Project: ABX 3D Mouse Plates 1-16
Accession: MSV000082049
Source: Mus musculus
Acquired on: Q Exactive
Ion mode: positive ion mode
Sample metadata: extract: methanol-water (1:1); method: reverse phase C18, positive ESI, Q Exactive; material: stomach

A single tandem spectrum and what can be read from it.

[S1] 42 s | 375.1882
70.0656|28 C4H8N+
72.0812|37 C4H10N+
84.0446|32 C4H6NO+
84.0811|55 C5H10N+
86.0968|88 C5H12N+
88.0399|33 C3H6NO2+
110.0716|19 C5H8N3+
129.1026|100 C6H13N2O+
133.0613|46 C4H9N2O3+
244.0939|30 C9H14N3O5+
ID: C15H27N4O7+; most likely C15H26N4O7 as [M+H]+. No structure assigned. This scan alone may not settle the call.
Ranked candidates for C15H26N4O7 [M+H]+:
- Asn-Glu-Ile, CCC(C)C(NC(=O)C(CCC(=O)O)NC(=O)C(N)CC(N)=O)C(=O)O, p=0.05
- Asn-Glu-Leu, CC(C)CC(NC(=O)C(CCC(=O)O)NC(=O)C(N)CC(N)=O)C(=O)O, p=0.05
- other, p=0.90
